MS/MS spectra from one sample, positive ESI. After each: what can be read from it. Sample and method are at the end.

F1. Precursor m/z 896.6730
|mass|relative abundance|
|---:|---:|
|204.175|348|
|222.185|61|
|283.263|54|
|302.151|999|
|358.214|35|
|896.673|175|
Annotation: Best ion formula, uncertain: C45H95NNaO14+. This ion alone may not settle the call. Eluted at 6.0 min.
Peak assignments: 896.673: C45H95NNaO14+ (precursor) | 283.263: C18H35O2+

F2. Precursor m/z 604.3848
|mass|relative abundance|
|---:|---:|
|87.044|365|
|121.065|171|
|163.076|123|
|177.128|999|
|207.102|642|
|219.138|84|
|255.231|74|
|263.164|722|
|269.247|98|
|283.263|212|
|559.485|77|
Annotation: [M+NH4]+ of C34H50O8, probably Cc1cc(CCC(=O)OCCOCCOCCOC(=O)CCc2cc(C)c(O)c(C(C)(C)C)c2)cc(C(C)(C)C)c1O. Eluted at 6.0 min.
Ranked candidates for C34H50O8 [M+NH4]+: 0.83 Cc1cc(CCC(=O)OCCOCCOCCOC(=O)CCc2cc(C)c(O)c(C(C)(C)C)c2)cc(C(C)(C)C)c1O | 0.17 not listed
Peak assignments: 283.263: C18H35O2+ | 269.247: C17H33O2+ | 263.164: C16H23O3+ from *CCOC(=O)CCc1cc(C)c(O)c(C(C)(C)C)c1 | 255.231: C16H31O2+ | 219.138: C14H19O2+ from *C(=O)CCc1cc(C)c(O)c(C(C)(C)C)c1 | 207.102: C12H15O3+ | 177.128: C12H17O+ from *Cc1cc(C)c(O)c(C(C)(C)C)c1 | 163.076: C10H11O2+ | 121.065: C8H9O+ | 87.044: C4H7O2+

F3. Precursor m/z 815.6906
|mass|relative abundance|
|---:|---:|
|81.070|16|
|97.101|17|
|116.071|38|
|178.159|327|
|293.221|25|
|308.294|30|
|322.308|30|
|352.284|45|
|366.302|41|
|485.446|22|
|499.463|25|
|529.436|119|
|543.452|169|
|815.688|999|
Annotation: Small ions: 116.071 C5H10NO2+, 97.101 C7H13+. No confident formula. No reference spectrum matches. Eluted at 6.0 min.

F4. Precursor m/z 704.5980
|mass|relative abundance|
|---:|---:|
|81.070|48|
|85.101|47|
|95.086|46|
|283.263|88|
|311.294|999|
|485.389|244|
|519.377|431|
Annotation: Candidate ion formulas, none certain: C47H78NO3+ (97% of fragment height). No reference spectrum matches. Eluted at 6.0 min.

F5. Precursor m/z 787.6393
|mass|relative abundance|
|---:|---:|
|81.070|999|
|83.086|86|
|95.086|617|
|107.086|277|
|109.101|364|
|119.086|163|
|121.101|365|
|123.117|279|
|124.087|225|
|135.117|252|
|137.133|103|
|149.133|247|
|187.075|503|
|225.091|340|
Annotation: Likely formula C56H82O2 ([M+H]+, ion C56H83O2+). Eluted at 6.0 min.
Ranked candidates for C56H82O2 [M+H]+: 0.16 beta-dihydromenaquinone-9, CC(C)=CCCC(C)=CCCC(C)=CCCC(C)=CCCC(C)=CCCC(C)=CCCC(C)=CCCC(C)CCCC(C)=CCC1=C(C)C(=O)c2ccccc2C1=O | 0.84 not listed
Peak assignments: 225.091: C15H13O2+ | 187.075: C12H11O2+ | 149.133: C11H17+ | 137.133: C10H17+ | 135.117: C10H15+ | 123.117: C9H15+ | 121.101: C9H13+ | 119.086: C9H11+ | 109.101: C8H13+ | 107.086: C8H11+ | 95.086: C7H11+ | 83.086: C6H11+ | 81.070: C6H9+

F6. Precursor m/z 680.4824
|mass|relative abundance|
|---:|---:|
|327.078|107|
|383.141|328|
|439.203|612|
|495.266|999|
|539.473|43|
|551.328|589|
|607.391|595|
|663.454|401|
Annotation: [M+NH4]+ of C42H63O4P, probably Tris(2,4-di-tert-butylphenyl)phosphate, CC(C)(C)c1ccc(OP(=O)(Oc2ccc(C(C)(C)C)cc2C(C)(C)C)Oc2ccc(C(C)(C)C)cc2C(C)(C)C)c(C(C)(C)C)c1. Eluted at 6.1 min.
Ranked candidates for C42H63O4P [M+NH4]+: 0.84 Tris(2,4-di-tert-butylphenyl)phosphate, CC(C)(C)c1ccc(OP(=O)(Oc2ccc(C(C)(C)C)cc2C(C)(C)C)Oc2ccc(C(C)(C)C)cc2C(C)(C)C)c(C(C)(C)C)c1 | 0.16 not listed
Peak assignments: 663.454: C42H64O4P+ | 607.391: C38H56O4P+ | 551.328: C34H48O4P+ | 495.266: C30H40O4P+ | 439.203: C26H32O4P+ | 383.141: C22H24O4P+ | 327.078: C18H16O4P+

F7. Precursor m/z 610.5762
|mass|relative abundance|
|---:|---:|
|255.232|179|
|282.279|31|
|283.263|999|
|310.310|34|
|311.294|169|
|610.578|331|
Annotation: Best ion formula, uncertain: C38H76NO4+. Eluted at 6.1 min.
Ranked candidates for C38H76NO4 [M]+: 0.36 bis(2-hexadecanoyloxyethyl)-dimethylazanium, CCCCCCCCCCCCCCCC(=O)OCC[N+](C)(C)CCOC(=O)CCCCCCCCCCCCCCC | 0.64 not listed
Peak assignments: 610.578: C38H76NO4+ (precursor) | 311.294: C20H39O2+ | 283.263: C18H35O2+ | 255.232: C16H31O2+

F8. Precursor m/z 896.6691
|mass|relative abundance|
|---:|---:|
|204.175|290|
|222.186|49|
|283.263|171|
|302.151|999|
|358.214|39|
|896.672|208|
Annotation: Best ion formula, uncertain: C45H95NNaO14+. This ion alone may not settle the call. Eluted at 6.1 min.
Peak assignments: 896.672: C45H95NNaO14+ (precursor) | 283.263: C18H35O2+

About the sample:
MS platform: Q-Exactive
Study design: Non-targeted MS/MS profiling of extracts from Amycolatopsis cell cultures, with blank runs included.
Sample: run type: blank; method: Q-Exactive LC-MS/MS
Title: Amycolatopsis Extracts
